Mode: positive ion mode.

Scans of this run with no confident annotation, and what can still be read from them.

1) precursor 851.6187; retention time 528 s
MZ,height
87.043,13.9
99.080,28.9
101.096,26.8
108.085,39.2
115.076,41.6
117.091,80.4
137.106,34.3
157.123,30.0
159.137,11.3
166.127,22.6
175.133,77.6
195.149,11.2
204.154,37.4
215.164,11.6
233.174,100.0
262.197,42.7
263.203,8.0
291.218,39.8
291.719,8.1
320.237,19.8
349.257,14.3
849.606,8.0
By mass alone: 157.123 C9H17O2+, 117.091 C6H13O2+, 115.076 C6H11O2+, 101.096 C6H13O+, 99.080 C6H11O+.

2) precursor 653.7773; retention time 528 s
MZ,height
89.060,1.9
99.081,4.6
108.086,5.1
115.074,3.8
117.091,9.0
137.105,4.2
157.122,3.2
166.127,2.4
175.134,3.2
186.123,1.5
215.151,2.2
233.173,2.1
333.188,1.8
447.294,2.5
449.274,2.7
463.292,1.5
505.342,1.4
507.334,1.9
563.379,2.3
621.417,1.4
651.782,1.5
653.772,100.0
By mass alone: 117.091 C6H13O2+, 99.081 C6H11O+, 89.060 C4H9O2+. Possible markers: 89.060 (polyethylene glycol unit).

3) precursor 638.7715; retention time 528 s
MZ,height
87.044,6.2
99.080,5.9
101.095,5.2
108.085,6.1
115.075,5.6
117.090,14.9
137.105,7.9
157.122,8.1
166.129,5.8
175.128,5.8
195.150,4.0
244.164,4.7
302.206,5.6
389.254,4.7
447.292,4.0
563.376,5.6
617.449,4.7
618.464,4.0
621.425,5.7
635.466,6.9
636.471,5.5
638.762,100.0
By mass alone: 115.075 C6H11O2+, 87.044 C4H7O2+.

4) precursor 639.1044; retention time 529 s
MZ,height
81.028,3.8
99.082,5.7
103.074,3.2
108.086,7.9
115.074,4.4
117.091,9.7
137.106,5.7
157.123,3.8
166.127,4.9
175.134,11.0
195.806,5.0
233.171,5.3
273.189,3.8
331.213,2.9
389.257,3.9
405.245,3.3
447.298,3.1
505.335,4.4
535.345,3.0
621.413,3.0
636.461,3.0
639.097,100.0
By mass alone: 157.123 C9H17O2+, 117.091 C6H13O2+.

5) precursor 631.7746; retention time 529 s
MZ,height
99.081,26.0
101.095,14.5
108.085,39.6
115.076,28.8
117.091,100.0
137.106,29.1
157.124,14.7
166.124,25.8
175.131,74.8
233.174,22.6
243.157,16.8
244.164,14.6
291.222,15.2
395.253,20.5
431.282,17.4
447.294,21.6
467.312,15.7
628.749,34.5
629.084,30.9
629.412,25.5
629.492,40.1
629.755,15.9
By mass alone: 117.091 C6H13O2+, 115.076 C6H11O2+, 99.081 C6H11O+.

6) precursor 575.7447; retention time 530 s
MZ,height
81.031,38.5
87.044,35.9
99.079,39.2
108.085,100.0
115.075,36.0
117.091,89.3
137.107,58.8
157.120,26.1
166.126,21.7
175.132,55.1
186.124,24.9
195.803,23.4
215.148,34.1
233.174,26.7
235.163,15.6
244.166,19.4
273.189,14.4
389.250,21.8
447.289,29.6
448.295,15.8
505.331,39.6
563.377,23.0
By mass alone: 137.107 C8H13N2+, 117.091 C6H13O2+, 87.044 C4H7O2+.

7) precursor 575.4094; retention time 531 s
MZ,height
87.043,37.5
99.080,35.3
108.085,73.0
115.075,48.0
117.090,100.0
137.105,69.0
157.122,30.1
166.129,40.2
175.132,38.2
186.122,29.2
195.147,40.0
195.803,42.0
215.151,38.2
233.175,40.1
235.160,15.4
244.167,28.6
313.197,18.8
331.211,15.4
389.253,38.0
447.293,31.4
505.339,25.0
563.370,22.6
By mass alone: 157.122 C9H17O2+, 115.075 C6H11O2+, 99.080 C6H11O+, 87.043 C4H7O2+.

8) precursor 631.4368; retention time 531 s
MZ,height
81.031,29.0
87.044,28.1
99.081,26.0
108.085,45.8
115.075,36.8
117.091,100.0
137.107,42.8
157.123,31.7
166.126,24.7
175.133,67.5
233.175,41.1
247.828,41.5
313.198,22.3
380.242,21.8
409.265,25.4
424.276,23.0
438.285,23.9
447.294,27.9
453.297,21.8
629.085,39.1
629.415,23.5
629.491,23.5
By mass alone: 157.123 C9H17O2+, 137.107 C8H13N2+, 117.091 C6H13O2+, 115.075 C6H11O2+, 99.081 C6H11O+, 87.044 C4H7O2+.

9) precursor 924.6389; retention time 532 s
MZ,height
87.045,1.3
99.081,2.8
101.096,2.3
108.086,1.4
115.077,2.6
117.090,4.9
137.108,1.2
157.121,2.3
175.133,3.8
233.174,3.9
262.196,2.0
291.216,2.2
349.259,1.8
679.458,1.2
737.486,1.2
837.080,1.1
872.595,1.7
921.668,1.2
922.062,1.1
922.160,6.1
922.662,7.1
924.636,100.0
By mass alone: 137.108 C8H13N2+, 101.096 C6H13O+, 87.045 C4H7O2+.

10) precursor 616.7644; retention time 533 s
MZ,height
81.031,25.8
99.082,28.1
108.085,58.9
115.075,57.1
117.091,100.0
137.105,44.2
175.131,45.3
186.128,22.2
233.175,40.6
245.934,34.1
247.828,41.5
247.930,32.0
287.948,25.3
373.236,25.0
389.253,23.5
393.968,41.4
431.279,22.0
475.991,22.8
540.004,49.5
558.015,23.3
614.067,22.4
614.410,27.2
Likely inorganic or metal-containing ion. A better scan would help confirm this.

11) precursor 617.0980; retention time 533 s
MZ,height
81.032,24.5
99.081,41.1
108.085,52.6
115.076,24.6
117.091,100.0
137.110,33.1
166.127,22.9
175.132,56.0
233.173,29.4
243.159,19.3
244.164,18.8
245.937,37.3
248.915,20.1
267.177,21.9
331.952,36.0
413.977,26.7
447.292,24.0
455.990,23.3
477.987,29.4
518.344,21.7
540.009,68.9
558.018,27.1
By mass alone: 115.076 C6H11O2+, 99.081 C6H11O+.

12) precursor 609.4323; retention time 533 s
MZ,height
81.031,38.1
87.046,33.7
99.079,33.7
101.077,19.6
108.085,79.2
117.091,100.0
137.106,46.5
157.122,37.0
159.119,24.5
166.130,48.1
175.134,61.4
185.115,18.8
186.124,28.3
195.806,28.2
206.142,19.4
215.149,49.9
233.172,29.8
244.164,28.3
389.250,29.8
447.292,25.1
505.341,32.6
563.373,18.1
By mass alone: 157.122 C9H17O2+, 117.091 C6H13O2+.

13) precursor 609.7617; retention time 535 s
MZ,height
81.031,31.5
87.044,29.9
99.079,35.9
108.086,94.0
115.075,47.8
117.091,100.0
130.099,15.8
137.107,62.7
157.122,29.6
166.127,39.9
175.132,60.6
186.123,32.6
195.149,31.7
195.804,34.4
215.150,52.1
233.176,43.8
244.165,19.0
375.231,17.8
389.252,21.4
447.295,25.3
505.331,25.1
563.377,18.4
By mass alone: 157.122 C9H17O2+, 137.107 C8H13N2+, 117.091 C6H13O2+, 87.044 C4H7O2+.

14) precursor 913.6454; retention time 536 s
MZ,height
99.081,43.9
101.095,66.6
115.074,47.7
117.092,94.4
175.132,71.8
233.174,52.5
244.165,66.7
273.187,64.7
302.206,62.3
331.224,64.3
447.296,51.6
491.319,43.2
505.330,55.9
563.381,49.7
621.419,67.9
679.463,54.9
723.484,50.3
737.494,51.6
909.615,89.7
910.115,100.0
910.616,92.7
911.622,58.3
By mass alone: 99.081 C6H11O+.

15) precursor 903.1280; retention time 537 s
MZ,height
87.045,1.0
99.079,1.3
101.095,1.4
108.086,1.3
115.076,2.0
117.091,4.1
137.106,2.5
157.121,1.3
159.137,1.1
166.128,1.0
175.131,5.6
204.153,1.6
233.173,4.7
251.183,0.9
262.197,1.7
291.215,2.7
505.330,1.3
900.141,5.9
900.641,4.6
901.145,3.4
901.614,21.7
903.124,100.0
By mass alone: 117.091 C6H13O2+, 115.076 C6H11O2+.

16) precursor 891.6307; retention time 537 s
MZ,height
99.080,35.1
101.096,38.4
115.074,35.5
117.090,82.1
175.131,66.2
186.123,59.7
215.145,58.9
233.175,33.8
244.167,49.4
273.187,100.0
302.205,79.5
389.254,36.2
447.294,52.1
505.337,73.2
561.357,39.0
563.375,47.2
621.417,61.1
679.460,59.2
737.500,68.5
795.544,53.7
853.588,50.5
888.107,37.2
By mass alone: 101.096 C6H13O+.

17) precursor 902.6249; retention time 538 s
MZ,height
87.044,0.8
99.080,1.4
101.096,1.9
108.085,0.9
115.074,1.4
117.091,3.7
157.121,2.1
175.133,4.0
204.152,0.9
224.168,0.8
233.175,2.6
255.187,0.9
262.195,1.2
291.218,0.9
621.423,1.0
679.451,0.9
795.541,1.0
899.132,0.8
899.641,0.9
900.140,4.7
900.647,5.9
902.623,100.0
By mass alone: 117.091 C6H13O2+, 101.096 C6H13O+, 87.044 C4H7O2+.

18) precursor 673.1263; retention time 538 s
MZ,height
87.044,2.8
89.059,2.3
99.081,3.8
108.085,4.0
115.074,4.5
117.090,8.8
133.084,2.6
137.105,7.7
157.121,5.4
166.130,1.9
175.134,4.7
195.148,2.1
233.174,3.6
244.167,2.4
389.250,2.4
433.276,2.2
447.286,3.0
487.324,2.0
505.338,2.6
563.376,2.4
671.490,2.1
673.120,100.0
By mass alone: 89.059 C4H9O2+, 87.044 C4H7O2+. Possible markers: 89.059 (polyethylene glycol unit).

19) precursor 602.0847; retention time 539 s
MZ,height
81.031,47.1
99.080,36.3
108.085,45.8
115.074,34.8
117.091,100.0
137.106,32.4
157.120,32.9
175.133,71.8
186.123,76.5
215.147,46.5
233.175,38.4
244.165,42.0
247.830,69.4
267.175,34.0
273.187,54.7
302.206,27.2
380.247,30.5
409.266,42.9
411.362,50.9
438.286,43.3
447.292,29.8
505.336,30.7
By mass alone: 117.091 C6H13O2+, 99.080 C6H11O+.

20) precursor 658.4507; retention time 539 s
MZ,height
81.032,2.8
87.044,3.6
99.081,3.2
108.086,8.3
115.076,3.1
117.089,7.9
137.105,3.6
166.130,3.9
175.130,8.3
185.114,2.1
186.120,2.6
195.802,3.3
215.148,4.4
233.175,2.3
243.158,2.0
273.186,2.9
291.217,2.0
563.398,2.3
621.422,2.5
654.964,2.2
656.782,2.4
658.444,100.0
By mass alone: 99.081 C6H11O+, 87.044 C4H7O2+.

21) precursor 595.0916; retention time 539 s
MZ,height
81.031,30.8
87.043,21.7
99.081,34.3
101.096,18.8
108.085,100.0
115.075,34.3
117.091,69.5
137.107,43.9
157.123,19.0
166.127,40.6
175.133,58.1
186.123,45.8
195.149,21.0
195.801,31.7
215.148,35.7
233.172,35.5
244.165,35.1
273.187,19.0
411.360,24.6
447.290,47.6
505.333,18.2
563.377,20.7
By mass alone: 157.123 C9H17O2+, 137.107 C8H13N2+, 115.075 C6H11O2+, 101.096 C6H13O+.

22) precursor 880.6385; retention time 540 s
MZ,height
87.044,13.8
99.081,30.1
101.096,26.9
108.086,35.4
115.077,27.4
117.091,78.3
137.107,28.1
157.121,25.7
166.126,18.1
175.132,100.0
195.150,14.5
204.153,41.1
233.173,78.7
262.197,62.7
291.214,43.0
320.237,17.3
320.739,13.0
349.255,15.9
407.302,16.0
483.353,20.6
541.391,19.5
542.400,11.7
By mass alone: 137.107 C8H13N2+, 117.091 C6H13O2+, 99.081 C6H11O+, 87.044 C4H7O2+.
